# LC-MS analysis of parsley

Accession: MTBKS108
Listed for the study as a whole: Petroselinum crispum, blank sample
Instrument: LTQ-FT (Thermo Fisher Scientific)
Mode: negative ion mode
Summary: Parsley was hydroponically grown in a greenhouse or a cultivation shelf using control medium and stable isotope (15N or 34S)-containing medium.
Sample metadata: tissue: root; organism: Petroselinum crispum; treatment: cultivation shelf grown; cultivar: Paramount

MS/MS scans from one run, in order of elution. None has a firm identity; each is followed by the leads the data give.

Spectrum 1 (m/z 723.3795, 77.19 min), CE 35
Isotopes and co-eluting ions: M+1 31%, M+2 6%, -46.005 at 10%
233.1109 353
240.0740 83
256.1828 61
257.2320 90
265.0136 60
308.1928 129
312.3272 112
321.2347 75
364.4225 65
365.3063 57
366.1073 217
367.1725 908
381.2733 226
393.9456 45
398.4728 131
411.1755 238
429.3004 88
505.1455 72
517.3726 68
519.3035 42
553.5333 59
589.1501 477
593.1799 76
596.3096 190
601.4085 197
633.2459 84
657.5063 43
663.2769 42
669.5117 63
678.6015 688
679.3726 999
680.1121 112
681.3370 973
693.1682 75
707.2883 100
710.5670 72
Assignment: Tentative composition C34H59O16-. This scan alone may not settle the call. Some main peaks are unassigned, so the spectrum may be mixed.

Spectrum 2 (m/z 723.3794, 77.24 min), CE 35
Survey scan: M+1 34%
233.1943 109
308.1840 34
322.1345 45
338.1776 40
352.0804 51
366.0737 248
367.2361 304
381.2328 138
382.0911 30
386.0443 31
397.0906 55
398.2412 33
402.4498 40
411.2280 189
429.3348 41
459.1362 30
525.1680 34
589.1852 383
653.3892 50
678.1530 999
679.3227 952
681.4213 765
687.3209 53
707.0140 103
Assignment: Tentative composition C34H59O16-. This scan alone may not settle the call. Some main peaks are unassigned, so the spectrum may be mixed.

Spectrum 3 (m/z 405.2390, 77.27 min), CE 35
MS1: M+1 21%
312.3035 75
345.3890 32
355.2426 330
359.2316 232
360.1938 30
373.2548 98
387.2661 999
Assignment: The ion is C22H33N2O5-. This scan alone may not settle the call. Some main peaks are unassigned, so the spectrum may be mixed.

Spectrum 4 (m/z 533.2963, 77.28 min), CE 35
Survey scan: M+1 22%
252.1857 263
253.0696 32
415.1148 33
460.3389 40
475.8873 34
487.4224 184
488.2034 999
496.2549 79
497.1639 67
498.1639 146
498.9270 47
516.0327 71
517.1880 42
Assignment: The ion is C26H45O11-. This scan alone may not settle the call. Some main peaks are unassigned, so the spectrum may be mixed.

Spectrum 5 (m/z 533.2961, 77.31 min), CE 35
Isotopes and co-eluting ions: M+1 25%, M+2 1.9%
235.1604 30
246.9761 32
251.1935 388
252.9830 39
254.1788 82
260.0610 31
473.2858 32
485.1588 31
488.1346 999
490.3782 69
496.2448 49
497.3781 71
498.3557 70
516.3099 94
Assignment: The ion is C26H45O11-. This scan alone may not settle the call. Some main peaks are unassigned, so the spectrum may be mixed.

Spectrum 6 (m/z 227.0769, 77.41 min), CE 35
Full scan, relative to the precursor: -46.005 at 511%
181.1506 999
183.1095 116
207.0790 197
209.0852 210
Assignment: Tentative composition C7H15O8-. This ion alone may not settle the call. Some main peaks are unassigned, so the spectrum may be mixed.

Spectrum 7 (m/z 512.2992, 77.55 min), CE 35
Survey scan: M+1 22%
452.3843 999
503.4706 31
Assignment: Tentative composition C23H47NO9P-. This scan alone may not settle the call. Some main peaks are unassigned, so the spectrum may be mixed.

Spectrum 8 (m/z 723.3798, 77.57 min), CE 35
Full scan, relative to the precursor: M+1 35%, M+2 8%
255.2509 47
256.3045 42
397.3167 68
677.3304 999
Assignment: Tentative composition C34H59O16-. This scan alone may not settle the call. Some main peaks are unassigned, so the spectrum may be mixed.

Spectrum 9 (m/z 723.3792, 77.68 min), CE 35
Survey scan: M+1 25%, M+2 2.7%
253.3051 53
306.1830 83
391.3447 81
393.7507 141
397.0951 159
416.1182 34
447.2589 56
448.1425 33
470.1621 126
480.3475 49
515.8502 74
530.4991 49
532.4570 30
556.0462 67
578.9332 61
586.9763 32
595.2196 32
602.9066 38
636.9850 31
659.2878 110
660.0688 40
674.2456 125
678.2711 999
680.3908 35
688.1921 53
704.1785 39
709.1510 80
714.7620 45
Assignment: Tentative composition C34H59O16-. This scan alone may not settle the call. Some main peaks are unassigned, so the spectrum may be mixed.

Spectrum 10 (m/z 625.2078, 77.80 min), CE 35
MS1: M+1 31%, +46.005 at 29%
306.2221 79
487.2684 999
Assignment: Tentative formulas, best first: C28H39N2O10P2- (score 0.17, explains 72%). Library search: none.

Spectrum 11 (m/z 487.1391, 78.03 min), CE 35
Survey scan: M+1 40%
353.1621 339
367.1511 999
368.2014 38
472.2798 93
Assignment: Tentative formulas, best first: C20H27N2O10S- (score 0.43, explains 68%). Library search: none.

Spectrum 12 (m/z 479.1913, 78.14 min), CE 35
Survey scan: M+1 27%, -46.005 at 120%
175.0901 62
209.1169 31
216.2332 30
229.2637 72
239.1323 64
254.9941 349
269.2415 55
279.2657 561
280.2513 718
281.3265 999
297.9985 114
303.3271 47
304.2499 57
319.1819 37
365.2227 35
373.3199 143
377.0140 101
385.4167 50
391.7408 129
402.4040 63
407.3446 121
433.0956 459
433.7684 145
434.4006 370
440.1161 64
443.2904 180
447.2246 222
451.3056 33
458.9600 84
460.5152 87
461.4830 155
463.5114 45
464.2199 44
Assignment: Tentative composition C24H31O10-. This scan alone may not settle the call. Some main peaks are unassigned, so the spectrum may be mixed.

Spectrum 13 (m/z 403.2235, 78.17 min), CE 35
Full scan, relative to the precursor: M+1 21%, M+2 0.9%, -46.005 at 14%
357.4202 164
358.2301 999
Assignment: The ion is C22H31N2O5-. This scan alone may not settle the call. Some main peaks are unassigned, so the spectrum may be mixed.

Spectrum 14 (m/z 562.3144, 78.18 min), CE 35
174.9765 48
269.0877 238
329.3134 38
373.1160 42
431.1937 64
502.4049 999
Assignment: Tentative composition C27H49NO9P-. This scan alone may not settle the call. Some main peaks are unassigned, so the spectrum may be mixed. The spectrum may be mixed.

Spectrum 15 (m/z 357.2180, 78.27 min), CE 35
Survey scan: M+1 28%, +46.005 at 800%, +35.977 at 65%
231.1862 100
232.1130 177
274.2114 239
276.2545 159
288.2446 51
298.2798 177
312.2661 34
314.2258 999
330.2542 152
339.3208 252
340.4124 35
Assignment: Tentative composition C21H29N2O3-. This ion alone may not settle the call. Some main peaks are unassigned, so the spectrum may be mixed.

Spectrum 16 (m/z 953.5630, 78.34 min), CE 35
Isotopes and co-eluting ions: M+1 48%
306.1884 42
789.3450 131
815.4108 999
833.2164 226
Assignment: The ion is C46H87N2O14P2-. This ion alone may not settle the call. Some main peaks are unassigned, so the spectrum may be mixed.
